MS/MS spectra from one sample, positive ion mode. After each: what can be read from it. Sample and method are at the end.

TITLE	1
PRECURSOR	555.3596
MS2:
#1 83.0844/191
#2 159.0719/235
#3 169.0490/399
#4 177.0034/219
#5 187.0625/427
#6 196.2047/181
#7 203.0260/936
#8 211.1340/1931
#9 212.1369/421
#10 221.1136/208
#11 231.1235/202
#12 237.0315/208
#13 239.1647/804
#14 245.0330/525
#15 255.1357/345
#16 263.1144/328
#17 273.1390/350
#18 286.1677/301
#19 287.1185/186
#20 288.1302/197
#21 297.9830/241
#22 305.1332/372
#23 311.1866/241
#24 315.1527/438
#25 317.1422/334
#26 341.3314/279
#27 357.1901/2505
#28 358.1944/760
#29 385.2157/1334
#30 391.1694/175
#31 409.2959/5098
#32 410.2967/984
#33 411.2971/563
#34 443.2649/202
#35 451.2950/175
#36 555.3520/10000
Tentatively CCCCCCCCCC(CC(=O)O)OC(=O)CC(CCCCCCC)OC1OC(C)C(O)C(O)C1O or a related isomer (C28H52O9, [M+Na]+). Likely class: Fatty Acyls. Eluted at 5.8 min.
Peak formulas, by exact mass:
m/z 177.0034 C5H5O7+
m/z 211.1340 C12H19O3+
m/z 221.1136 C11H18NaO3+
m/z 239.1647 C14H23O3+
m/z 263.1144 C11H19O7+
m/z 311.1866 C17H27O5+
m/z 385.2157 C18H34NaO7+ loss of C10H18O2
m/z 411.2971 C20H43O8+ loss of C8H9NaO
m/z 555.3520 C28H52NaO9+ precursor
Ranked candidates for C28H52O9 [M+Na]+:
CCCCCCCCCC(CC(=O)O)OC(=O)CC(CCCCCCC)OC1OC(C)C(O)C(O)C1O (41%)
CCCCCCCCCC(CC(=O)OC(CCCCCCC)CC(=O)O)OC1OC(C)C(O)C(O)C1O (14%)
something else (45%)

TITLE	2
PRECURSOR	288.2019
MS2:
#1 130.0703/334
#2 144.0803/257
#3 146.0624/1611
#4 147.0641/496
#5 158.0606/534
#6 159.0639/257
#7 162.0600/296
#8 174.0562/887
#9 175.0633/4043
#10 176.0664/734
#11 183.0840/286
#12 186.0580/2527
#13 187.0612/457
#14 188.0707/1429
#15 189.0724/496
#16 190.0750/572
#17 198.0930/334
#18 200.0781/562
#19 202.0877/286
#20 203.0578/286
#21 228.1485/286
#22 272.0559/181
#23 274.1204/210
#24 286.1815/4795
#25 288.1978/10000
Likely calcium adduct ion: CaC17H30N+. Eluted at 5.9 min.

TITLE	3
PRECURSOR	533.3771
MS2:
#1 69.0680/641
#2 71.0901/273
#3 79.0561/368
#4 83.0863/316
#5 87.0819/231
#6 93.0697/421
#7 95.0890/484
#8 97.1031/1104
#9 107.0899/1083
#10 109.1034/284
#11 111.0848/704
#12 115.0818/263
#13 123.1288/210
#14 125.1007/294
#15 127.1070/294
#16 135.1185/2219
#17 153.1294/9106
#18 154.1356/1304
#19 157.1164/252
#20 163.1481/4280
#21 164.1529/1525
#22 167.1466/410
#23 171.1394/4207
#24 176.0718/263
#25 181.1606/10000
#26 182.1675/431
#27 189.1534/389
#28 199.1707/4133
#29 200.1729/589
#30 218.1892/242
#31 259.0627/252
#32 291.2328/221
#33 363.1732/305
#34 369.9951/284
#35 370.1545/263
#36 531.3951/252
Tentatively CCCCCCCCCC(CC(=O)OC(CCCCCCC)CC(=O)O)OC1OC(C)C(O)C(O)C1O or a related isomer (C28H52O9, [M+H]+). Likely class: Fatty Acyls. Eluted at 5.9 min.
Peak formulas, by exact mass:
m/z 69.0680 C5H9+
m/z 93.0697 C7H9+
m/z 135.1185 C10H15+
m/z 163.1481 C12H19+
m/z 171.1394 C10H19O2+
m/z 181.1606 C12H21O+
m/z 199.1707 C12H23O2+
Ranked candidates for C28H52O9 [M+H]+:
CCCCCCCCCC(CC(=O)OC(CCCCCCC)CC(=O)O)OC1OC(C)C(O)C(O)C1O (26%)
CCCCCCCCCC(CC(=O)O)OC(=O)CC(CCCCCCC)OC1OC(C)C(O)C(O)C1O (18%)
something else (56%)

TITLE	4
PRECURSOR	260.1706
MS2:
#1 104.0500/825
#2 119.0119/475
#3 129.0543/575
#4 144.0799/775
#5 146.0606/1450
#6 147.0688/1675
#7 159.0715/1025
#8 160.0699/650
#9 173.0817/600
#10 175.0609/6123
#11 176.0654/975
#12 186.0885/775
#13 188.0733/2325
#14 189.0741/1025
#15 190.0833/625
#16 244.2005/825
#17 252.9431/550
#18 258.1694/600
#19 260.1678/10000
Likely calcium adduct ion: CaC15H26N+. A better scan would help confirm this. Eluted at 5.9 min.

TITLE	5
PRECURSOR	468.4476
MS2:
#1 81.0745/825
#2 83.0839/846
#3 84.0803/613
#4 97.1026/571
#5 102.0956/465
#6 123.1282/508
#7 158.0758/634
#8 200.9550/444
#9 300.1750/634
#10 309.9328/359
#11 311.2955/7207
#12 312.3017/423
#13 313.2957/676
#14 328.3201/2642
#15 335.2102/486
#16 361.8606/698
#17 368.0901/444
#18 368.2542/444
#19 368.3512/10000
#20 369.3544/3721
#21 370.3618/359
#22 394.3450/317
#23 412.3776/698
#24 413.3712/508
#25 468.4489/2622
Tentative composition C29H58NO3+. A better scan would help confirm this. Eluted at 5.9 min.
Peak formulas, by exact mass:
m/z 83.0839 C6H11+
m/z 84.0803 C5H10N+
m/z 97.1026 C7H13+
m/z 311.2955 C20H39O2+ loss of C9H19NO
m/z 328.3201 C20H42NO2+ loss of C9H16O
m/z 368.3512 C23H46NO2+ loss of C6H12O
m/z 412.3776 C25H50NO3+ loss of C4H8
Ranked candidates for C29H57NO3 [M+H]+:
CCCCCCCCCCCCCCCCCC(=O)OCCN1C(C)(C)CC(O)CC1(C)C (39%)
something else (61%)

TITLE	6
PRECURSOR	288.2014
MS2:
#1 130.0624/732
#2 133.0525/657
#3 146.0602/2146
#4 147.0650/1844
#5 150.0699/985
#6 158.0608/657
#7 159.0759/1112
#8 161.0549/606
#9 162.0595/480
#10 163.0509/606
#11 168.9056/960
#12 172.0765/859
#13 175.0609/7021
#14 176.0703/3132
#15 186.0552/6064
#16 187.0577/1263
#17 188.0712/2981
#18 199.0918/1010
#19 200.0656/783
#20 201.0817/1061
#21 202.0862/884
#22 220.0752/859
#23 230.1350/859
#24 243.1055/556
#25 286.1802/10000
Likely calcium adduct ion: CaC17H30N+. Eluted at 6.0 min.

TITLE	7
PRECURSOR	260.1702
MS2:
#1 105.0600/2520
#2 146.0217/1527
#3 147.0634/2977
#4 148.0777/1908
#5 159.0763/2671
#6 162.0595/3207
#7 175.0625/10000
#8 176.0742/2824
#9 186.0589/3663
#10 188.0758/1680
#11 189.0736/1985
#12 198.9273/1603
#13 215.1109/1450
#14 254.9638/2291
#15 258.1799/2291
Likely calcium adduct ion: CaC15H26N+. A better scan would help confirm this. Eluted at 6.0 min.

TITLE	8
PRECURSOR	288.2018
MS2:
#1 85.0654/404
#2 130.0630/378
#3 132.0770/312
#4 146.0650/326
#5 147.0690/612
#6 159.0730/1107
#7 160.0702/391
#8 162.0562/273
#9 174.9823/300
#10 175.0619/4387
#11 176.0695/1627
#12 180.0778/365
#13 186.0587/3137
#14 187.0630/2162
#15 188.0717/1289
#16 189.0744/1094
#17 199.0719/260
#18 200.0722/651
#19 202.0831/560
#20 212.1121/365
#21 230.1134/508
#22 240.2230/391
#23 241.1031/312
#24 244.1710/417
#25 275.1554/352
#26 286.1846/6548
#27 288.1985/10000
Likely calcium adduct ion: CaC17H30N+. Eluted at 6.0 min.

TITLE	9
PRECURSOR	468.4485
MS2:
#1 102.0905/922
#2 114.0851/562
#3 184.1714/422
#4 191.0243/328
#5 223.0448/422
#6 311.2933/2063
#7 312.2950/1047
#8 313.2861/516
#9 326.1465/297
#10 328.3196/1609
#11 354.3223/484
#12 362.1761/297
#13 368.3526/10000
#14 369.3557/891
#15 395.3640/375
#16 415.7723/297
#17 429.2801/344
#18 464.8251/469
Tentatively CCCCCCCCCCCCCCCCCC(=O)OCCN1C(C)(C)CC(O)CC1(C)C or a related isomer (C29H57NO3, [M+H]+). Eluted at 6.1 min.
Peak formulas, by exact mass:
m/z 102.0905 C5H12NO+
m/z 184.1714 C11H22NO+
m/z 311.2933 C20H39O2+ loss of C9H19NO
m/z 328.3196 C20H42NO2+ loss of C9H16O
m/z 368.3526 C23H46NO2+ loss of C6H12O
Ranked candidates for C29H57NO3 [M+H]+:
CCCCCCCCCCCCCCCCCC(=O)OCCN1C(C)(C)CC(O)CC1(C)C (66%)
something else (34%)

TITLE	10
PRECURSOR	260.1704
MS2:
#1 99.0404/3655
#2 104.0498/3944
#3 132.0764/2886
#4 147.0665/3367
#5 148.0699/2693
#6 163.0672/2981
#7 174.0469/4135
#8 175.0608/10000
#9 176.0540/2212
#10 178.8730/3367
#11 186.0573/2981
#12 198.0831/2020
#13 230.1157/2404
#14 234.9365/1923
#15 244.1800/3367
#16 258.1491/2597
Likely calcium adduct ion: CaC15H26N+. A better scan would help confirm this. Eluted at 6.1 min.

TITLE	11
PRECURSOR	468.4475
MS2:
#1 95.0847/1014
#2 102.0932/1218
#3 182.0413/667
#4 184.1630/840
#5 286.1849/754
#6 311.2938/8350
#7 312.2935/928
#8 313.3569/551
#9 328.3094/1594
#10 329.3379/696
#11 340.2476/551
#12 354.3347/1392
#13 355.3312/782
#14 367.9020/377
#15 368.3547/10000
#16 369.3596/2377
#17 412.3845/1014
Tentatively CCCCCCCCCCCCCCCCCC(=O)OCCN1C(C)(C)CC(O)CC1(C)C or a related isomer (C29H57NO3, [M+H]+). A better scan would help confirm this. Eluted at 6.1 min.
Peak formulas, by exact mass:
m/z 95.0847 C7H11+
m/z 311.2938 C20H39O2+ loss of C9H19NO
m/z 329.3379 C21H45O2+ loss of C8H13NO
m/z 354.3347 C22H44NO2+ loss of C7H14O
m/z 368.3547 C23H46NO2+ loss of C6H12O
Ranked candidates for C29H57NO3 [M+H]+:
CCCCCCCCCCCCCCCCCC(=O)OCCN1C(C)(C)CC(O)CC1(C)C (60%)
something else (40%)

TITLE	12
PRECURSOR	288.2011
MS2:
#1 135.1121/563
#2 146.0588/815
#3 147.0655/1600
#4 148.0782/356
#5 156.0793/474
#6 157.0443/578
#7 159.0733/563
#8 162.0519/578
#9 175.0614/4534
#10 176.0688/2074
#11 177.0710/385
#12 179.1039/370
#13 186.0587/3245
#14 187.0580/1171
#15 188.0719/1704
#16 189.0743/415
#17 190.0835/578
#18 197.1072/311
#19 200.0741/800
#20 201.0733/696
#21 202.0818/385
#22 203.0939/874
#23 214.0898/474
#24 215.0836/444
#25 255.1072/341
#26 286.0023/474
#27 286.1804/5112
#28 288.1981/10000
Tentative composition C18H26NO2+. Eluted at 6.2 min.

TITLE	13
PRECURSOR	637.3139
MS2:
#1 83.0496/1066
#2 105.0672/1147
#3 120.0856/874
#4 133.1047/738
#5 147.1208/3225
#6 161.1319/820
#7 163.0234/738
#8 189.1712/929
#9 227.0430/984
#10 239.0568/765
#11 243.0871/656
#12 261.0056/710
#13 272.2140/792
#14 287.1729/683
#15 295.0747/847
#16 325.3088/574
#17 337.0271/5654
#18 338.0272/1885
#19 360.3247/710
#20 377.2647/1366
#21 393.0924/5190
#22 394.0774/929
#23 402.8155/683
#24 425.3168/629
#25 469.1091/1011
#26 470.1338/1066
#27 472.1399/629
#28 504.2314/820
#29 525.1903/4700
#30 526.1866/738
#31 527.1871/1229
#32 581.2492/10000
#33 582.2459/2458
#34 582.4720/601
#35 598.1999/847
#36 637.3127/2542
Tentative composition C33H51O8P2+. A better scan would help confirm this. Eluted at 6.3 min.
Peak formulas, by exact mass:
m/z 83.0496 C5H7O+
m/z 161.1319 C12H17+
m/z 325.3088 C21H41O2+
m/z 581.2492 C29H43O8P2+ loss of C4H8
m/z 637.3127 C33H51O8P2+ precursor
Ranked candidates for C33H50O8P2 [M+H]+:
CC(C)(C)c1ccc(OP2(=O)OCC3(CO2)COP(=O)(Oc2ccc(C(C)(C)C)cc2C(C)(C)C)OC3)c(C(C)(C)C)c1 (30%)
something else (70%)

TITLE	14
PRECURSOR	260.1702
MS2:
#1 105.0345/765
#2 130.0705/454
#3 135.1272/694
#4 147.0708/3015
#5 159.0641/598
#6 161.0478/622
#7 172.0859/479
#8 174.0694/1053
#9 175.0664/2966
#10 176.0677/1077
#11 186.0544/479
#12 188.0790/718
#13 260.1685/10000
Likely calcium adduct ion: CaC15H26N+. A better scan would help confirm this. Eluted at 6.3 min.

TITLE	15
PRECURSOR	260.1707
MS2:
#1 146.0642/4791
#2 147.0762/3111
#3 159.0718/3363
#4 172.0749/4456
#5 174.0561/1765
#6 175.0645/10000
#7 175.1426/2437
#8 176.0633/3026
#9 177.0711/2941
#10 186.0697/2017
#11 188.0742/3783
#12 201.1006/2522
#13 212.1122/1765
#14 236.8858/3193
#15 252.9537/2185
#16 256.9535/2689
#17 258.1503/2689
Likely calcium adduct ion: CaC15H26N+. A better scan would help confirm this. Eluted at 6.3 min.

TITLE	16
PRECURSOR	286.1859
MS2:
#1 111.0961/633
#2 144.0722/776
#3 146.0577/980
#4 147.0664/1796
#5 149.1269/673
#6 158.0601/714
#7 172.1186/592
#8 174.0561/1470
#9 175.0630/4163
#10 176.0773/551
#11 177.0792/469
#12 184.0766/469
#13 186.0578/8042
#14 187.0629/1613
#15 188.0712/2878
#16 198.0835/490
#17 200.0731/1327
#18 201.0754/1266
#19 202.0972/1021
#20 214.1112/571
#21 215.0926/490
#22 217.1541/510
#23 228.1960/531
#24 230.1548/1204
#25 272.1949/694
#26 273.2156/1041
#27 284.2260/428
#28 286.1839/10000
Likely calcium adduct ion: CaC17H28N+. A better scan would help confirm this. Eluted at 6.3 min.

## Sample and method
Source: Pseudomonas aeruginosa
MS platform: microTOF LC
Preparation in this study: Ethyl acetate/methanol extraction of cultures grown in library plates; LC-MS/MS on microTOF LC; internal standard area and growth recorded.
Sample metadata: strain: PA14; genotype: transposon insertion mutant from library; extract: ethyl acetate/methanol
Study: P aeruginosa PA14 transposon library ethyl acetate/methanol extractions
Keywords: proteomics
MassIVE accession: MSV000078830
